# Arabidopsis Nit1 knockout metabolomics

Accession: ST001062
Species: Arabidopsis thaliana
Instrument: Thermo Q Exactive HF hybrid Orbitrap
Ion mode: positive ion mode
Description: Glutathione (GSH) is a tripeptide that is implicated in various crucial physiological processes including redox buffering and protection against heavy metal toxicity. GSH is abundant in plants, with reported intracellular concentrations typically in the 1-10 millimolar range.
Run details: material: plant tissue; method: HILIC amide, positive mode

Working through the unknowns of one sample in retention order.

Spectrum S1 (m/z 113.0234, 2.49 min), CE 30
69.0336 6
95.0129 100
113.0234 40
[M+H]+ of C5H4O3, probably 2-Furoic acid, O=C(O)c1ccco1. Likely class: Furans.
Annotated peaks: 113.0234 = precursor; 95.0129 = C5H3O2+ (loss of H2O); 69.0336 = C4H5O+ (loss of CO2)
Structure candidates for C5H4O3 [M+H]+, most likely first: 2-Furoic acid, O=C(O)c1ccco1 0.80; other 0.20

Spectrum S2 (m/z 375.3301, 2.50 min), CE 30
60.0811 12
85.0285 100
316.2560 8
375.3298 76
Fragments with one fitting formula: 85.0285 C4H5O2+, 60.0811 C3H10N+. Possible markers: 85.0285 (the acylcarnitine marker). No confident formula. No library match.

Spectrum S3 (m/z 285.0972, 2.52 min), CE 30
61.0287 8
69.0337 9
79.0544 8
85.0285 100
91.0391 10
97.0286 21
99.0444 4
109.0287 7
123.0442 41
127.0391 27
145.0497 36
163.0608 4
Tentatively Benzoyl-beta-D-glucoside, O=C(OC1OC(CO)C(O)C(O)C1O)c1ccccc1 or a related isomer (C13H16O7, [M+H]+). Likely class: Organooxygen compounds.
Annotated peaks: 163.0608 = C6H11O5+ (loss of C7H6O2); 145.0497 = C6H9O4+ (loss of C7H8O3); 127.0391 = C6H7O3+ (loss of C7H10O4); 123.0442 = C7H7O2+ (loss of C6H10O5); 109.0287 = C6H5O2+ (loss of C7H12O5); 99.0444 = C5H7O2+ (loss of C8H10O5); 97.0286 = C5H5O2+ (loss of C8H12O5); 91.0391 = C3H7O3+ (loss of C10H10O4); 85.0285 = C4H5O2+; 79.0544 = C6H7+; 69.0337 = C4H5O+; 61.0287 = C2H5O2+
Structure candidates for C13H16O7 [M+H]+, most likely first: Benzoyl-beta-D-glucoside, O=C(OC1OC(CO)C(O)C(O)C1O)c1ccccc1 0.64; other 0.36

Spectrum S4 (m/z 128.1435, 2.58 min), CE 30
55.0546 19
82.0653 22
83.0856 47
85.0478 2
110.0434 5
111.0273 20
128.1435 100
Ion formula C8H18N+; adduct and structure open. A better scan would help confirm this.
Annotated peaks: 128.1435 = precursor; 83.0856 = C6H11+ (loss of C2H7N); 55.0546 = C4H7+ (loss of C4H11N)

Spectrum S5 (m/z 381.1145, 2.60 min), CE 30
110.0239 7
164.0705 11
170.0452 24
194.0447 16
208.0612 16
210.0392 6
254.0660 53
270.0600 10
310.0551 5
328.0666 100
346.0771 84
C13H21N2O11+; most likely C13H17NO11 as [M+NH4]+. No structure assigned.
Annotated peaks: 346.0771 = C13H16NO10+ (loss of H2O + NH3); 328.0666 = C13H14NO9+ (loss of 2 H2O + NH3); 310.0551 = C13H12NO8+ (loss of H9NO3); 254.0660 = C11H12NO6+ (loss of C2H9NO5); 208.0612 = C10H10NO4+ (loss of C3H11NO7); 194.0447 = C9H8NO4+ (loss of C4H13NO7); 170.0452 = C7H8NO4+; 164.0705 = C9H10NO2+; 110.0239 = C5H4NO2+

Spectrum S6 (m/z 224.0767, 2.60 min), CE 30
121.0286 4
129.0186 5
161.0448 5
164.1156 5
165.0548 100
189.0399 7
Ion formula probably C7H14NO7+. Much of the strong signal is not assigned to this ion.

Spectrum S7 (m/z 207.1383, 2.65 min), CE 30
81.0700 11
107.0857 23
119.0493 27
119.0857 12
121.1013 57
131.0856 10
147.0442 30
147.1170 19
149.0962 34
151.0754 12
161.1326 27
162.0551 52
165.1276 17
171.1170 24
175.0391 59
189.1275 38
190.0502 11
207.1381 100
Ion formula C13H19O2+; adduct and structure open.
Annotated peaks: 207.1381 = precursor; 189.1275 = C13H17O+ (loss of H2O); 171.1170 = C13H15+ (loss of 2 H2O); 165.1276 = C11H17O+ (loss of C2H2O); 161.1326 = C12H17+ (loss of CH2O2); 151.0754 = C9H11O2+ (loss of C4H8); 149.0962 = C10H13O+ (loss of C3H6O); 147.1170 = C11H15+ (loss of C2H4O2); 131.0856 = C10H11+ (loss of C3H8O2); 121.1013 = C9H13+ (loss of C4H6O2); 119.0857 = C9H11+ (loss of C4H8O2); 119.0493 = C8H7O+ (loss of C5H12O); 107.0857 = C8H11+ (loss of C5H8O2); 81.0700 = C6H9+ (loss of C7H10O2)

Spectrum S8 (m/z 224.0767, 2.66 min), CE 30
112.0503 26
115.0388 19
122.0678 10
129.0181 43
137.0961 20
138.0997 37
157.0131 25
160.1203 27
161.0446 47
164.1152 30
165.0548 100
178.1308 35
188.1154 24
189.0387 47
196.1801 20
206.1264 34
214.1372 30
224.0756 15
C7H14NO7+; most likely C7H10O7 as [M+NH4]+. No structure assigned.
